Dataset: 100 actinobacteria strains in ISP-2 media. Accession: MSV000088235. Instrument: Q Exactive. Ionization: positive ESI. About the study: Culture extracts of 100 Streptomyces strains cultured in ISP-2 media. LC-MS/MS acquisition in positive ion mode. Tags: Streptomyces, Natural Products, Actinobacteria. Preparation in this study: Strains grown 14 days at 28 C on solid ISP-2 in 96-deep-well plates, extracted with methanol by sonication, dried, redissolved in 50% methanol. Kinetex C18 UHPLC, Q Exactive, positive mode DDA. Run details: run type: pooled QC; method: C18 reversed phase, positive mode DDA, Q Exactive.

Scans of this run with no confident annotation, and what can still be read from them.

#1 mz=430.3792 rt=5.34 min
>70%: [430.3788 [precursor]]
30-70%: [282.2537 [C16H32N3O+]]
<10%: [105.0698 107.0854 [C8H11+] 119.0854 [C9H11+] 123.0802 [C8H11O+] 149.1324 161.1322 [C12H17+] 175.1480 187.1479 221.0806 226.2162 [C14H28NO+] 283.2570 412.3687 [C27H46N3+]]
Ion formula probably C27H48N3O+. (p = 0.79)

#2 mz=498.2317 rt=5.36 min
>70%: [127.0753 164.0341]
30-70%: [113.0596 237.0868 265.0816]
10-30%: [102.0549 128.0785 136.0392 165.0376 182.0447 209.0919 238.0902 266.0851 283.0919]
By mass alone: 127.0753 C7H11O2+, 113.0596 C6H9O2+, 102.0549 C4H8NO2+.

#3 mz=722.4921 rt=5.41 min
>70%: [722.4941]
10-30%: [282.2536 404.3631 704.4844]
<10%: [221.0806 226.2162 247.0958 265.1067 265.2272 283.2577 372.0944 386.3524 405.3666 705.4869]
Tentative formulas, best first: C37H69N3NaO9+ 0.17; C39H68N3O9+ 0.11.

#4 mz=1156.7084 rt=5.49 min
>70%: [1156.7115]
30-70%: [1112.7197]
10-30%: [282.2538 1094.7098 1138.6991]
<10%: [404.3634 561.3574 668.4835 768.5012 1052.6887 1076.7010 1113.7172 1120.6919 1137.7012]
Mass differences fit H2O to 1138.6991, CO2 to 1112.7197.

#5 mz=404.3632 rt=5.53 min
>70%: [105.0698 [C8H9+] 404.3633 [precursor]]
30-70%: [121.0647 [C8H9O+]]
<10%: [106.0731 111.0440 119.0491 122.0681 123.0802 129.0545 147.0650 267.1224 282.2536 [C16H32N3O+] 386.3526]
Ion C25H46N3O+, likely [M+H]+ of C25H45N3O; structure open. (p = 0.76)

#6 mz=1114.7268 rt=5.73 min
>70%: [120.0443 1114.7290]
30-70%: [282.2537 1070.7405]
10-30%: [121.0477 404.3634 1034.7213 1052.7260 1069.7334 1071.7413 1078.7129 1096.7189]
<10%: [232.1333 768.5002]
Mass differences fit H2O to 1096.7189, CO2 to 1070.7405.

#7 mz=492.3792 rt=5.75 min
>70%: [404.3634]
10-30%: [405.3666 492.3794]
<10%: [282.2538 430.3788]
Tentative formulas, best first: C28H50N3O4+ 0.66. Top candidate: [M+H]+ of C28H49N3O4. If C28H50N3O4+: main product ions: 430.3788 C27H48N3O+, 404.3634 C25H46N3O+, 282.2538 C16H32N3O+.

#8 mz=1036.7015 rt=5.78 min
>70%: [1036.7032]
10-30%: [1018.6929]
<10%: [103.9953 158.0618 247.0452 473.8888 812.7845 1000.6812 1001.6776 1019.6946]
Mass differences fit H2O to 1018.6929, 2 H2O to 1000.6812.

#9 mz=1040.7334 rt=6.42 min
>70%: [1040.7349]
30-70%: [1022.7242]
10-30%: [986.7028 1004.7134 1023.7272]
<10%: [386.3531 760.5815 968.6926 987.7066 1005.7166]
Mass differences fit H2O to 1022.7242, 2 H2O to 1004.7134, 3 H2O to 986.7028.

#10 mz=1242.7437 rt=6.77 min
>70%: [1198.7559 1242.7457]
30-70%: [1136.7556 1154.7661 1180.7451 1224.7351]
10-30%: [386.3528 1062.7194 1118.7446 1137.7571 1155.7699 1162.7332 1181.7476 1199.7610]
Mass differences fit H2O to 1224.7351, CO2 to 1198.7559.

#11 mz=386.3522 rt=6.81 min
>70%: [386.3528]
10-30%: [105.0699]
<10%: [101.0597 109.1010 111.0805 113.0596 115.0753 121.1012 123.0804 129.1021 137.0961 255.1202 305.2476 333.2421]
By mass alone: 137.0961 C9H13O+, 129.1021 C6H13N2O+, 123.0804 C8H11O+, 121.1012 C9H13+, 115.0753 C6H11O2+, 113.0596 C6H9O2+, 111.0805 C7H11O+, 109.1010 C8H13+, 105.0699 C8H9+, 101.0597 C5H9O2+.

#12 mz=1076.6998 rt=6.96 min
>70%: [1032.7078 [C57H98N3O13+] 1076.6971 [precursor]]
30-70%: [1014.6965 [C57H96N3O12+] 1058.6874 [C58H96N3O14+]]
10-30%: [299.2578 [C18H35O3+] 311.2577 [C19H35O3+] 954.6752 [C55H92N3O10+] 1015.7056 [C57H97N3O12+•] 1033.7118 1059.6853]
<10%: [123.0803 [C8H11O+] 955.6744 996.6866 [C57H94N3O11+] 1040.6776 [C58H94N3O13+]]
Ion formula probably C58H98N3O15+. This ion alone may not settle the call. (p = 0.83)

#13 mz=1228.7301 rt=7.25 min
>70%: [1184.7407 [C61H106N3O19+] 1228.7291 [precursor]]
30-70%: [1122.7406 [C60H104N3O16+] 1140.7506 [C60H106N3O17+] 1166.7300 [C61H104N3O18+] 1210.7234 [C62H104N3O20+]]
10-30%: [386.3521 [C25H44N3+] 1044.7029 1104.7300 [C60H102N3O15+] 1123.7410 1141.7567 1148.7198 [C61H102N3O17+] 1167.7368 [C61H105N3O18+•] 1185.7419]
[M+H]+ of C62H105N3O21; a weak lead is Niphimycin E, CNC(=N)NCCCC=CCCCC(C)CC(C)C1OC(=O)C(C)C(O)C=CC(C)C(O)CC(O)C(C)C(O)CCC(C)C(OC(=O)CC(=O)O)CC2(O)OC(CC(OC(=O)CC(=O)O)CC(O)CC(O)C(C)C(O)C=CC=CC1C)CC(O)C2O or something close to it. (p = 0.51).
Candidates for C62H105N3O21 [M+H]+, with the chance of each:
- 19-O-malonylniphimycin, CNC(=N)NCCCC=CCCCC(C)CC(C)C1OC(=O)C(C)C(O)C=CC(C)C(O)CC(O)C(C)C(O)CCC(C)C(O)CC2(O)OC(CC(OC(=O)CC(=O)O)CC(O)CC(O)C(C)C(O)C=CC=CC1C)CC(OC(=O)CC(=O)O)C2O: 16%
- Niphimycin D, CN=C(N)NCCCC=CCCCC(C)CC(C)C1OC(=O)C(C)C(O)C=CC(C)C(O)CC(O)C(C)C(O)CCC(C)C(O)CC2(O)OC(CC(O)CC(OC(=O)CC(=O)O)CC(O)C(C)C(O)C=CC=CC1C)CC(OC(=O)CC(=O)O)C2O: 9%
- Niphimycin E, CNC(=N)NCCCC=CCCCC(C)CC(C)C1OC(=O)C(C)C(O)C=CC(C)C(O)CC(O)C(C)C(O)CCC(C)C(OC(=O)CC(=O)O)CC2(O)OC(CC(OC(=O)CC(=O)O)CC(O)CC(O)C(C)C(O)C=CC=CC1C)CC(O)C2O: 4%
- CNC(=N)NCCCC=CCCCC(C)CC(C)C1OC(=O)C(C)C(O)C=CC(C)C(O)CC(O)C(C)C(O)CCC(C)C(O)CC2(O)OC(CC(OC(=O)CC(=O)O)CC(O)CC(O)C(C)C(O)C=CC=CC1C)CC(O)C2OC(=O)CC(=O)O: 3%
- none of these: 68%

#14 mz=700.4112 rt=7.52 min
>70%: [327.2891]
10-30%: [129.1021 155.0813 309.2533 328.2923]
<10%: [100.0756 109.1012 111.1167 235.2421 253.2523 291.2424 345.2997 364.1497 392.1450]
By mass alone: 155.0813 C7H11N2O2+, 129.1021 C6H13N2O+, 100.0756 C5H10NO+.

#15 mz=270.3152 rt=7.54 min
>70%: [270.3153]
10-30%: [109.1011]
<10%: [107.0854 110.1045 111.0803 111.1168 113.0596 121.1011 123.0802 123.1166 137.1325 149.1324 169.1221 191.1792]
Ion formula probably C18H40N+.

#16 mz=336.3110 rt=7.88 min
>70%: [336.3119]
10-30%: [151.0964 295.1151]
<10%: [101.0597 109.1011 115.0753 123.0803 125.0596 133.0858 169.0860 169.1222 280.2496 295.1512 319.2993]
Mass differences fit C4H8 to 280.2496. By mass alone: 151.0964 C6H15O4+, 133.0858 C6H13O3+, 125.0596 C7H9O2+, 123.0803 C8H11O+, 115.0753 C6H11O2+, 109.1011 C8H13+, 101.0597 C5H9O2+.

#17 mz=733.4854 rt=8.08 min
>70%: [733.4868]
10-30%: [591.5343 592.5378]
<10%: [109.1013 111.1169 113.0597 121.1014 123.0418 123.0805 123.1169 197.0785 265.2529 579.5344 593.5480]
By mass alone: 123.1169 C9H15+, 109.1013 C8H13+.

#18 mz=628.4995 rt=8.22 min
>70%: [133.0858 [C6H13O3+]]
10-30%: [177.1121 [C8H17O4+] 415.2533 [C18H39O10+]]
<10%: [123.0416 123.0803 130.0862 131.0703 137.0572 181.0834 221.1382 [C10H21O5+] 283.1749 367.3202 368.3242 371.2276]
[M+NH4]+ of C32H66O10; a weak lead is CCCCCCCCCCCCCCOCCOCCOCCOCCOCCOCCOCCOCCOCCO or something close to it. Likely class: Organooxygen compounds. (p = 0.51).
Candidates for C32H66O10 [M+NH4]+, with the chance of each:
- CCCCCCCCCCCCCCOCCOCCOCCOCCOCCOCCOCCOCCOCCO: 51%
- none of these: 49%

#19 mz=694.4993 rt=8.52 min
>70%: [553.4818 [C34H65O5+]]
10-30%: [231.1702 447.3577 [C25H52O4P+] 554.4858]
<10%: [109.1013 [C8H13+] 125.0960 [C8H13O+] 185.1645 213.1594 265.1797 [C16H25O3+] 313.2734 [C19H37O3+] 315.2527 419.3627 465.3676 552.5035]
Ion C36H73NO9P+, likely [M+NH4]+ of C36H69O9P; structure open. Likely class: Glycerophospholipids. (p = 0.75)

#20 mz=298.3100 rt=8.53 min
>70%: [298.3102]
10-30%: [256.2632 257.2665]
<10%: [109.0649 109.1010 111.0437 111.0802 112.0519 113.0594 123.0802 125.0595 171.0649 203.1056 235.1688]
Ion formula probably C19H40NO+.

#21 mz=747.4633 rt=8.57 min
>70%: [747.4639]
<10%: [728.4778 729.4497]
Ion formula C40H68NaO11+; adduct and structure open. A better scan would help confirm this.

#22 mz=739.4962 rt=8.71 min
>70%: [185.1171 [C10H17O3+]]
30-70%: [107.0855 [C8H11+] 125.0960 [C8H13O+] 167.1065 [C10H15O2+] 265.1797 [C16H25O3+]]
10-30%: [123.0804 [C8H11O+] 149.0960 [C10H13O+] 153.0909 [C9H13O2+] 237.1483 [C14H21O3+] 247.1689 [C16H23O2+] 461.3258 [C28H45O5+] 653.4397 [C40H61O7+] 671.4514 [C40H63O8+]]
<10%: [135.0804 [C9H11O+]]
Ion C41H71O11+, likely [M+H]+ of C41H70O11; structure open. (p = 0.83).
Candidates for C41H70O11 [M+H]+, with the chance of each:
- COC1CC(CC2CCC(C)C(C(C)C(=O)O)O2)OC2(OC(C)(C3CCC(C)(C4OC(C5OC(CO)(OC)C(C)CC5C)CC4C)O3)CC2C)C1C: 6%
- COC(=O)C(C)C1OC(CC2CC(OC)C(C)C3(O2)OC(C)(C2CCC(C)(C4OC(C5OC(O)(CO)C(C)CC5C)CC4C)O2)CC3C)CCC1C (in silico): 6%
- COCC1(O)OC(C2CC(C)C(C3(C)CCC(C4(C)CC(C)C5(OC(CC6CCC(C)C(C(C)C(=O)O)O6)CC(OC)C5C)O4)O3)O2)C(C)CC1C: 6%
- none of these: 82%

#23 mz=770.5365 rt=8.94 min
>70%: [657.4352 [C39H61O8+]]
30-70%: [265.1795 [C16H25O3+] 461.3259 [C28H45O5+] 639.4246 [C39H59O7+]]
10-30%: [125.0960 [C8H13O+] 149.0959 [C10H13O+] 321.2056 [C19H29O4+] 331.2271 [C21H31O3+] 443.3152 449.2890 [C26H41O6+] 515.3370 621.4153 658.4387 675.4471 [C39H63O9+]]
Ion C42H76NO11+, likely [M+NH4]+ of C42H72O11; structure open. (p = 0.77)
